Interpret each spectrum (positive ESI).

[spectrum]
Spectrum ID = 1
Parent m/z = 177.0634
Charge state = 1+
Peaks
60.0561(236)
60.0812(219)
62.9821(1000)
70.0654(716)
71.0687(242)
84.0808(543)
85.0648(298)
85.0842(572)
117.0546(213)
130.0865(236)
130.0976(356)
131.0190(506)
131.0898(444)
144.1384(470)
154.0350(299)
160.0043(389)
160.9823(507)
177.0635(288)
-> Ion formula C7H10N2NaO2+; adduct and structure open. A better scan would help confirm this. Elutes at 18 s.

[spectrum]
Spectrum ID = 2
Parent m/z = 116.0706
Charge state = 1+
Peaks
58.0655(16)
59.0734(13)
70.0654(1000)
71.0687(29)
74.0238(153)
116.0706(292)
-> [M+H]+ of C5H9NO2, probably Proline, O=C(O)C1CCCN1. Estimated probability 0.78. Elutes at 19 s.
Chance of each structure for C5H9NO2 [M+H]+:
  Proline, O=C(O)C1CCCN1, p=0.78
  something else, p=0.22
Peak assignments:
  116.0706: precursor
  74.0238: C2H4NO2+ (loss of C3H6)
  70.0654: C4H8N+ pyrrolinium (proline/pyrrolidine immonium)

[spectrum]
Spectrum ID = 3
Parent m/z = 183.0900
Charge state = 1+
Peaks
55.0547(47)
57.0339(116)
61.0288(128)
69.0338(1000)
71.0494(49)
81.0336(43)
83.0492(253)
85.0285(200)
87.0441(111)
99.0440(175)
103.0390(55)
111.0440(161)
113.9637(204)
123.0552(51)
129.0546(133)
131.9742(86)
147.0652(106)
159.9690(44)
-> Tentative formulas, best first: C5H16N2O3P+, score 0.46. Fragments with one fitting formula: 61.0288 C2H5O2+. Elutes at 29 s.

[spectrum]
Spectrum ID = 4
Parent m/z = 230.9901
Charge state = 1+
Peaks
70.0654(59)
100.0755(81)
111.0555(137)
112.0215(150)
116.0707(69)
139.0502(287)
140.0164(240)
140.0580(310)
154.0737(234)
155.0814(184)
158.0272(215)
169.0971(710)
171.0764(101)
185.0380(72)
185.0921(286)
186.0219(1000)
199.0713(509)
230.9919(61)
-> Tentative composition C6H8KO7+. This ion alone may not settle the call. Some main peaks are unassigned, so the spectrum may be mixed. Elutes at 22 s.

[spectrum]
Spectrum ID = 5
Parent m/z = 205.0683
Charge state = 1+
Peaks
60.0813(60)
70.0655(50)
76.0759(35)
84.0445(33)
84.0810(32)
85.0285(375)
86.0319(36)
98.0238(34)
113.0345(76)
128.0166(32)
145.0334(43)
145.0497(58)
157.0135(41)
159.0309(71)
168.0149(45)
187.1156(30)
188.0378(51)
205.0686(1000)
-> Tentative formulas, best first: C7H10N4NaO2+, score 0.16. Fragments with one fitting formula: 113.0345 C4H5N2O2+, 98.0238 C4H4NO2+, 84.0810 C5H10N+, 84.0445 C4H6NO+, 70.0655 C4H8N+. Elutes at 30 s.

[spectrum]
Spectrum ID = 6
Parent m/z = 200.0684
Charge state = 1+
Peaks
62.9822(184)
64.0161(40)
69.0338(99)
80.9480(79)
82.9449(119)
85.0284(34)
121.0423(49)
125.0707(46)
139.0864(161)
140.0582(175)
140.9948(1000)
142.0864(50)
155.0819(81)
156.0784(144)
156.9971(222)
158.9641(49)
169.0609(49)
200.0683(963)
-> Ion C7H15KNO3+, likely [M+K]+ of C7H15NO3; structure open. This ion alone may not settle the call. Estimated probability 0.85. Elutes at 17 s.
Peak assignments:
  200.0683: precursor
  156.0784: C6H15KNO+ (loss of CO2)
  142.0864: C7H12NO2+ (loss of H3KO)
  140.9948: C4H6KO3+ (loss of C3H9N)
  121.0423: C6H10K+ (loss of CH5NO3)
  69.0338: C4H5O+

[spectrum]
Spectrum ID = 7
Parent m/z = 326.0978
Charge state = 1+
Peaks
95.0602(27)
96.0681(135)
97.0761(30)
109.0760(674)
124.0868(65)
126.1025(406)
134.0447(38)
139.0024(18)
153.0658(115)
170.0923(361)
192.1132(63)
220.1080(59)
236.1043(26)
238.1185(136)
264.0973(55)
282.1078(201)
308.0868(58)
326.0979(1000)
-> Tentative formulas, best first: C13H16N3O7+, score 0.87. If right, neutral C13H15N3O7, [M+H]+. If C13H16N3O7+: fragment formulas: 308.0868 C13H14N3O6+, 282.1078 C12H16N3O5+, 264.0973 C12H14N3O4+, 238.1185 C11H16N3O3+, 220.1080 C11H14N3O2+, 192.1132 C10H14N3O+, 170.0923 C7H12N3O2+, 153.0658 C7H9N2O2+, 134.0447 C4H8NO4+, 126.1025 C6H12N3+, 124.0868 C6H10N3+, 109.0760 C6H9N2+, 97.0761 C5H9N2+, 95.0602 C5H7N2+. Precursor loses CO2 to 282.1078. Elutes at 21 s.

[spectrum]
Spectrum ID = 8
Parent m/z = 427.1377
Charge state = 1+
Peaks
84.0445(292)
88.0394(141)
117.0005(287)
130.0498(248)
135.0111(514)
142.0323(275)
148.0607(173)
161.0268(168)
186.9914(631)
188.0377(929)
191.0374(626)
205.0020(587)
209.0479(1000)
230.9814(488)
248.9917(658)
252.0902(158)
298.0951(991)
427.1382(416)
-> Tentative formulas, best first: C15H27N2O10S+, score 0.20. Precursor loses C5H7NO3 to 298.0951. Fragments with one fitting formula: 130.0498 C5H8NO3+, 88.0394 C3H6NO2+, 84.0445 C4H6NO+. Often a marker: 84.0445 (glutamate or glutamine fragment); isomers are possible. Elutes at 24 s.

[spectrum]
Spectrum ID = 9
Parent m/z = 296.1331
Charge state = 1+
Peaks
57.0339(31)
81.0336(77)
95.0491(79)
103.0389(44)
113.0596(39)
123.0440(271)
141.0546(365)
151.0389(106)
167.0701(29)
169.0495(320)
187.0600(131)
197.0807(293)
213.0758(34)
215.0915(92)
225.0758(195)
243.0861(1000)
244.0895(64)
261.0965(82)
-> A weak lead: MG 8:2;O4, C11H18O8, [M+NH4]+. Estimated probability 0.56. Elutes at 25 s.
Peak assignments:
  261.0965: C11H17O7+ (loss of H2O + NH3)
  243.0861: C11H15O6+ (loss of 2 H2O + NH3)
  225.0758: C11H13O5+ (loss of H9NO3)
  215.0915: C10H15O5+ (loss of CH7NO3)
  197.0807: C10H13O4+ (loss of CH9NO4)
  187.0600: C8H11O5+
  169.0495: C8H9O4+
  151.0389: C8H7O3+
  141.0546: C7H9O3+
  123.0440: C7H7O2+
  103.0389: C4H7O3+
  95.0491: C6H7O+
  81.0336: C5H5O+

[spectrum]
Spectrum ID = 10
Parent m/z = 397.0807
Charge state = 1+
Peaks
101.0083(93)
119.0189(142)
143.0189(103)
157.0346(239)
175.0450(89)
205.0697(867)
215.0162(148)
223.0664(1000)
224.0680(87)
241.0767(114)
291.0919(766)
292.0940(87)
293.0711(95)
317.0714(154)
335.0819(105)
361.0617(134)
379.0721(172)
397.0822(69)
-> Tentative formulas, best first: C15H17N4O7S+, score 0.57. If right, neutral C15H16N4O7S, [M+H]+. If C15H17N4O7S+: peaks explained: 379.0721 C15H15N4O6S+, 361.0617 C15H13N4O5S+, 335.0819 C14H15N4O4S+, 317.0714 C14H13N4O3S+, 293.0711 C12H13N4O3S+, 215.0162 C12H7O2S+, 157.0346 C3H9O7+, 143.0189 C2H7O7+. Precursor loses H2O to 379.0721. Elutes at 20 s.

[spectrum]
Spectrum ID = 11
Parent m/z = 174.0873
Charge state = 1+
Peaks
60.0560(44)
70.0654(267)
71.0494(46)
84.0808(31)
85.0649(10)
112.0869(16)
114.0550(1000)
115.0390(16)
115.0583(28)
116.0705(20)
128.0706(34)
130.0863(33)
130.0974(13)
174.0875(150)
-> Tentatively 2-oxoarginine, N=C(N)NCCCC(=O)C(=O)O (C6H11N3O3, [M+H]+). Estimated probability 0.70. Elutes at 19 s.
Chance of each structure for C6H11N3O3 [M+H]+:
  2-oxoarginine, N=C(N)NCCCC(=O)C(=O)O, p=0.70
  something else, p=0.30
Peak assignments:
  174.0875: precursor
  114.0550: C5H8NO2+ (loss of CH4N2O)
  71.0494: C4H7O+
  70.0654: C4H8N+

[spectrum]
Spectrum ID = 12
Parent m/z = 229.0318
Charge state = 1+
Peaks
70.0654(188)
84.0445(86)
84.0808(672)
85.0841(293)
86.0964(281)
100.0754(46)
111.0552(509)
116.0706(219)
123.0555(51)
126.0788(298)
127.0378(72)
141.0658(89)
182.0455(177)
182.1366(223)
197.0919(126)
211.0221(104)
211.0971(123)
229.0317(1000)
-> Precursor loses H2O to 211.0221. Elutes at 28 s.

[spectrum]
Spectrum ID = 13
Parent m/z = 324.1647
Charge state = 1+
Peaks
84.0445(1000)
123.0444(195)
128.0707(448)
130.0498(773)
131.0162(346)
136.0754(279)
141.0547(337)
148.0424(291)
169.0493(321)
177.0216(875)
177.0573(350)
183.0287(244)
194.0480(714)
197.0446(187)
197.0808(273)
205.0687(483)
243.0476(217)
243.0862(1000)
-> Fragments with one fitting formula: 130.0498 C5H8NO3+, 123.0444 C7H7O2+, 84.0445 C4H6NO+. Often a marker: 84.0445 (glutamate or glutamine fragment); isomers are possible. Elutes at 25 s.

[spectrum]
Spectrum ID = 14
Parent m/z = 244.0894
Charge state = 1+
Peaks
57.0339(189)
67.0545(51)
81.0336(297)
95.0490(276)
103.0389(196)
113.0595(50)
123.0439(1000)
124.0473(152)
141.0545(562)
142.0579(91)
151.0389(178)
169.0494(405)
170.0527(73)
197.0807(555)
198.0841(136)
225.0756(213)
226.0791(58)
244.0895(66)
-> Fragments with one fitting formula: 103.0389 C4H7O3+, 57.0339 C3H5O+. Elutes at 29 s.

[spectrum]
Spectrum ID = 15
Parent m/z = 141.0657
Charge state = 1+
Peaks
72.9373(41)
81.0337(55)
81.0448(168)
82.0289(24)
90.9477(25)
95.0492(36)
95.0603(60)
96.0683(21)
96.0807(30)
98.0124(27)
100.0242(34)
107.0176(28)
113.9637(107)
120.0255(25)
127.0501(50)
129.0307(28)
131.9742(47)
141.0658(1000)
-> Ion C6H9N2O2+, likely [M+H]+ of C6H8N2O2; structure open. Elutes at 26 s.

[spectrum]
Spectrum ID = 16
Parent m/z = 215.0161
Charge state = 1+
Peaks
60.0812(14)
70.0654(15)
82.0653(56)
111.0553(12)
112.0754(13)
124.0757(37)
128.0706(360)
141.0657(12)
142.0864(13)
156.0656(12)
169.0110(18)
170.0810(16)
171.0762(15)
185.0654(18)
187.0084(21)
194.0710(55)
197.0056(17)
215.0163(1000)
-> Tentative composition C6H8NaO7+. This ion alone may not settle the call. Elutes at 19 s.

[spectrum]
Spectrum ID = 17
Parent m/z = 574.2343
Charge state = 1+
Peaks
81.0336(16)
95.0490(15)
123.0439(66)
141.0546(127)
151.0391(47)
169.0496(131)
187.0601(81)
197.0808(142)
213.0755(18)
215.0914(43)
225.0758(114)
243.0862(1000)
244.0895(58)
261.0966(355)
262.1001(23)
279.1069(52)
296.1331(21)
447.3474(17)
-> Ion C22H40NO16+, likely [M+NH4]+ of C22H36O16; structure open. Estimated probability 0.81. Elutes at 30 s.
Peak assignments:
  279.1069: C11H19O8+
  261.0966: C11H17O7+
  243.0862: C11H15O6+
  225.0758: C11H13O5+
  215.0914: C10H15O5+
  197.0808: C10H13O4+
  187.0601: C8H11O5+
  169.0496: C8H9O4+
  151.0391: C8H7O3+
  141.0546: C7H9O3+
  123.0439: C7H7O2+

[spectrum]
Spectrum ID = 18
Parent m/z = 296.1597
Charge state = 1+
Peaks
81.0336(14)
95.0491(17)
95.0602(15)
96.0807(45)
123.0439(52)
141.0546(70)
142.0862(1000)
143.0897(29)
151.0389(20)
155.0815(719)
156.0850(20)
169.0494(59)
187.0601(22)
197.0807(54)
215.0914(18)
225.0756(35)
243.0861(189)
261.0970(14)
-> Ion C14H22N3O4+, likely [M+H]+ of C14H21N3O4; structure open. Estimated probability 0.78. Elutes at 21 s.
Peak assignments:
  197.0807: C10H13O4+ (loss of C4H9N3)
  169.0494: C8H9O4+
  155.0815: C7H11N2O2+
  142.0862: C7H12NO2+
  141.0546: C7H9O3+
  123.0439: C7H7O2+
  96.0807: C6H10N+

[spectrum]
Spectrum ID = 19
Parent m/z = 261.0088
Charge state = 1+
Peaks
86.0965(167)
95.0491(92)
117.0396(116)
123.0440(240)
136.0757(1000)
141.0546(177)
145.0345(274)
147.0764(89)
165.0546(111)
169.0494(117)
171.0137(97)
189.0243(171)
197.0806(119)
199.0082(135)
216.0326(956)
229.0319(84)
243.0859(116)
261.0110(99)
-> Tentative formulas, best first: C8H10N2O4PS+, score 0.13. Elutes at 22 s.

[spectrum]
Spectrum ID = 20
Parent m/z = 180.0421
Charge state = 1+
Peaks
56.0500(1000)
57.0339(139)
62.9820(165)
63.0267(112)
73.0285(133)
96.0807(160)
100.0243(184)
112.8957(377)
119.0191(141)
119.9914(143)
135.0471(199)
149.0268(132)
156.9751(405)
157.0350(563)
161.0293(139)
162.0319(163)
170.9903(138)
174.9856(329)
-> Tentative composition C7H11KNO2+. This ion alone may not settle the call. Elutes at 18 s.

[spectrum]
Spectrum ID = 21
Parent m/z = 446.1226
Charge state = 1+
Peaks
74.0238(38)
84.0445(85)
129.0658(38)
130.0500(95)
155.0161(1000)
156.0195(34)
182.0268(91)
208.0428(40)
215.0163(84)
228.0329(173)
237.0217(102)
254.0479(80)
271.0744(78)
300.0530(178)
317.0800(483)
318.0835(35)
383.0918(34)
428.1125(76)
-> Tentative formulas, best first: C17H24N3O9S+, score 0.40. Precursor loses C5H7NO3 to 317.0800. Fragments with one fitting formula: 130.0500 C5H8NO3+, 84.0445 C4H6NO+. Elutes at 23 s.

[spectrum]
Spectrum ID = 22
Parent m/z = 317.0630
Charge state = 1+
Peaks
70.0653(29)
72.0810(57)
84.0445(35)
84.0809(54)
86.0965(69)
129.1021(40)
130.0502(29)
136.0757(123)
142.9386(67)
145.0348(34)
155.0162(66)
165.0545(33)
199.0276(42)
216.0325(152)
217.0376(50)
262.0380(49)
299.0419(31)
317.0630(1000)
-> Fragments with one fitting formula: 130.0502 C5H8NO3+, 86.0965 C5H12N+, 84.0809 C5H10N+, 84.0445 C4H6NO+, 72.0810 C4H10N+, 70.0653 C4H8N+. Often a marker: 86.0965 (leucine or isoleucine immonium), 84.0809 (lysine or pipecolate immonium), 84.0445 (glutamate or glutamine fragment); isomers are possible. Elutes at 23 s.

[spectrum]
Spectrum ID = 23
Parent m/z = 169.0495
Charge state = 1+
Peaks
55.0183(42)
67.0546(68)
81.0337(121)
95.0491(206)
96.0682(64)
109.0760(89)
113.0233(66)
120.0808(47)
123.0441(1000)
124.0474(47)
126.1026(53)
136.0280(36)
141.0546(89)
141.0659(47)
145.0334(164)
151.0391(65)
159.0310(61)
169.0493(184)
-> Ion C8H9O4+, likely [M+H]+ of C8H8O4; structure open. Estimated probability 0.76. Elutes at 31 s.
Peak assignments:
  169.0493: precursor
  151.0391: C8H7O3+ (loss of H2O)
  141.0546: C7H9O3+ (loss of CO)
  123.0441: C7H7O2+ (loss of CH2O2)
  113.0233: C5H5O3+ (loss of C3H4O)
  95.0491: C6H7O+ (loss of C2H2O3)
  81.0337: C5H5O+ (loss of C3H4O3)
  67.0546: C5H7+
  55.0183: C3H3O+

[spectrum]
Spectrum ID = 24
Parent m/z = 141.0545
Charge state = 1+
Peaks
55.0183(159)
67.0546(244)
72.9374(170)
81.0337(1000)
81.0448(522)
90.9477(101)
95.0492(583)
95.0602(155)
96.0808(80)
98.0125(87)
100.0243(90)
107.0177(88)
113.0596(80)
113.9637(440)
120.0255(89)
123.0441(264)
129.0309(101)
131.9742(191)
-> Ion C7H9O3+, likely [M+H]+ of C7H8O3; structure open. Estimated probability 0.84. Elutes at 31 s.
Chance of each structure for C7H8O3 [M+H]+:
  3-(furan-2-yl)propanoic acid, O=C(O)CCc1ccco1, p=0.19
  Furfuryl acetate, CC(=O)OCc1ccco1, p=0.03
  something else, p=0.78
Peak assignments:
  123.0441: C7H7O2+ (loss of H2O)
  113.0596: C6H9O2+ (loss of CO)
  95.0492: C6H7O+ (loss of CH2O2)
  81.0337: C5H5O+ (loss of C2H4O2)
  67.0546: C5H7+ (loss of C2H2O3)
  55.0183: C3H3O+ (loss of C4H6O2)

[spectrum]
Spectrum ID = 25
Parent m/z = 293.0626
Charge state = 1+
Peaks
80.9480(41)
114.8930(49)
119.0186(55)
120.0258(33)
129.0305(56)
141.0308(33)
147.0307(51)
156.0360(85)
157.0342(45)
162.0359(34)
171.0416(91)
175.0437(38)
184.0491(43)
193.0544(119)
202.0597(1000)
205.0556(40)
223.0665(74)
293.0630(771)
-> Tentative composition C12H14NaO7+. This ion alone may not settle the call. Estimated probability 0.83. Elutes at 18 s.
Peak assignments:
  293.0630: precursor
  202.0597: C10H11NaO3+•
  171.0416: C9H8NaO2+
  157.0342: C3H9O7+
  129.0305: C7H6NaO+

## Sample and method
Source given for the study: environmental samples
MS platform: Q Exactive
Preparation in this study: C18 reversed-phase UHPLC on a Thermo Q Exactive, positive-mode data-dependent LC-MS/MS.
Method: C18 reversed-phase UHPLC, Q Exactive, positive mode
Dataset: EMP 500 Metabolomics
Accession: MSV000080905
